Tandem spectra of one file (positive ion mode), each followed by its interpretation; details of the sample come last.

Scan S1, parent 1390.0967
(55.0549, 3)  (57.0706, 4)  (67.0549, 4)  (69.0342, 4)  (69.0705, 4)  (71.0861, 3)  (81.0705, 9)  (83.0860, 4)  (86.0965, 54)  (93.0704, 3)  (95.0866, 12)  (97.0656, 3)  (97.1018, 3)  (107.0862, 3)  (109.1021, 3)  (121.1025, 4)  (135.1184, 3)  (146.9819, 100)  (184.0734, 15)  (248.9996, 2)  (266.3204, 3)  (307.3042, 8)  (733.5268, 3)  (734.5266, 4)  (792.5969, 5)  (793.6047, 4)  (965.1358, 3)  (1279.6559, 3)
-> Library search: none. No formula scored well. Fragments with one fitting formula: 86.0965 C5H12N+, 81.0705 C6H9+. Observed at 6.0 min.

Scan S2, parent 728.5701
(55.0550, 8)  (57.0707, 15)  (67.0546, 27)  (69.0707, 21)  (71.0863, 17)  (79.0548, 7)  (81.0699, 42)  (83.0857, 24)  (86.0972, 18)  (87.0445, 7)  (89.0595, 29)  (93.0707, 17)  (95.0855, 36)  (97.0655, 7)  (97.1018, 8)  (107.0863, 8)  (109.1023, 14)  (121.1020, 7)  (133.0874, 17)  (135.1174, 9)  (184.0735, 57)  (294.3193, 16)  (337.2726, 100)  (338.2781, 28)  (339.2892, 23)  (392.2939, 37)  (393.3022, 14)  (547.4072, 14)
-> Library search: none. No formula scored well. Fragments with one fitting formula: 135.1174 C10H15+, 121.1020 C9H13+, 107.0863 C8H11+, 97.1018 C7H13+, 97.0655 C6H9O+, 95.0855 C7H11+, 93.0707 C7H9+, 89.0595 C4H9O2+, 87.0445 C4H7O2+, 86.0972 C5H12N+, 83.0857 C6H11+, 81.0699 C6H9+, 79.0548 C6H7+, 71.0863 C5H11+, 69.0707 C5H9+, 67.0546 C5H7+, 57.0707 C4H9+, 55.0550 C4H7+. Often a marker: 89.0595 (polyethylene glycol unit); isomers are possible. Observed at 6.0 min.

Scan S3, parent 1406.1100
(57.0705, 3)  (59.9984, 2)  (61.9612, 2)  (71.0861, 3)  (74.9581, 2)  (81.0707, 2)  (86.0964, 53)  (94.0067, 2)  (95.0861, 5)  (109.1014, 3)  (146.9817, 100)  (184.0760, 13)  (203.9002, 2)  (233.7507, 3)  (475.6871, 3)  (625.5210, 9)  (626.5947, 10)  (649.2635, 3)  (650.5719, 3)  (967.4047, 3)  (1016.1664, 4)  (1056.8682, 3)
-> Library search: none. No formula scored well. Fragments with one fitting formula: 95.0861 C7H11+, 86.0964 C5H12N+. Observed at 6.0 min.

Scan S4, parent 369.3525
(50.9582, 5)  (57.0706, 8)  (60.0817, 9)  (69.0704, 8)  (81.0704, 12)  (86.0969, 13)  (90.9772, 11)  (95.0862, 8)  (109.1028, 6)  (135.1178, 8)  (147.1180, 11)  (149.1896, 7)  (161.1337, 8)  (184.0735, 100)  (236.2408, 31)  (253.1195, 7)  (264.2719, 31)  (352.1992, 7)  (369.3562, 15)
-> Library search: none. No formula scored well. Fragments with one fitting formula: 135.1178 C10H15+, 95.0862 C7H11+, 86.0969 C5H12N+, 81.0704 C6H9+, 69.0704 C5H9+, 60.0817 C3H10N+, 57.0706 C4H9+. Observed at 6.1 min.

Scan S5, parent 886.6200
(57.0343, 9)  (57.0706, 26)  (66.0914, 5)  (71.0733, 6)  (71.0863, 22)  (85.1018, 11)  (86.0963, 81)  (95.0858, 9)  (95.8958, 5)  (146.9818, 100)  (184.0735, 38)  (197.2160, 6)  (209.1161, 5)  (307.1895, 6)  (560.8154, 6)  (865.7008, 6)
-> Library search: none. No formula scored well. Fragments with one fitting formula: 95.0858 C7H11+, 86.0963 C5H12N+, 85.1018 C6H13+, 71.0863 C5H11+, 57.0706 C4H9+, 57.0343 C3H5O+. Observed at 6.1 min.

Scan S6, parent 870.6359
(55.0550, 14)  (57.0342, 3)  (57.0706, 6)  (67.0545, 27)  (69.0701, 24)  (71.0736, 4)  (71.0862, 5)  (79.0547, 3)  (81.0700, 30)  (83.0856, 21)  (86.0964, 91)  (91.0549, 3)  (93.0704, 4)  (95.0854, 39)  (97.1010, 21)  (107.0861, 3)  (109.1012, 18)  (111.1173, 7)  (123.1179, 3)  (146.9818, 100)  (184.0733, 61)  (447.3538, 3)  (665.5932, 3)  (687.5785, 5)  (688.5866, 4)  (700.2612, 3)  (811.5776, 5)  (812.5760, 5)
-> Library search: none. No formula scored well. Fragments with one fitting formula: 111.1173 C8H15+, 109.1012 C8H13+, 97.1010 C7H13+, 95.0854 C7H11+, 86.0964 C5H12N+, 83.0856 C6H11+, 81.0700 C6H9+, 71.0862 C5H11+, 69.0701 C5H9+, 67.0545 C5H7+, 57.0706 C4H9+, 55.0550 C4H7+. Observed at 6.1 min.

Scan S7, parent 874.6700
(57.0706, 3)  (81.0705, 2)  (86.0964, 24) [C5H12N+]  (95.0864, 2)  (124.9998, 5) [C2H6O4P+]  (146.9818, 24)  (184.0506, 3)  (184.0734, 100) [C5H15NO4P+]  (185.0796, 4)
-> Likely formula C52H92NO7P ([M+H]+, ion C52H93NO7P+). A better scan would help confirm this. Observed at 6.2 min.

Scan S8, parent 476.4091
(57.0702, 20) [C4H9+]  (71.0863, 15) [C5H11+]  (81.0704, 5) [C6H9+]  (83.0863, 4) [C6H11+]  (85.1018, 6) [C6H13+]  (95.0861, 5) [C7H11+]  (97.1021, 4) [C7H13+]  (151.0760, 8) [C9H11O2+]  (165.0560, 5)  (165.0933, 6)  (167.0703, 100) [C9H11O3+]  (168.0759, 15)  (177.0935, 5)  (179.0724, 5)  (193.0878, 6)  (207.1042, 19)  (221.1198, 6)  (251.0500, 17)  (252.0540, 11)  (307.1135, 13)  (308.1143, 10)  (363.1799, 15)  (364.1744, 30)  (413.3456, 6)  (431.3513, 88) [C28H47O3+ loss of C2H7N]  (432.3554, 46)  (433.3648, 6) [C28H49O3+ loss of C2H5N]  (447.3587, 6)
-> Ion formula probably C30H54NO3+. Observed at 6.3 min.

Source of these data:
Organism: Homo sapiens
Mass spectrometer: Q Exactive
Preparation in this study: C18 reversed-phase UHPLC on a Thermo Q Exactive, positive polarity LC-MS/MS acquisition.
Method: C18 RP-UHPLC, positive mode, Q Exactive
Material: blood plasma
Dataset: ONR HumanStudy
Keywords: Sleep
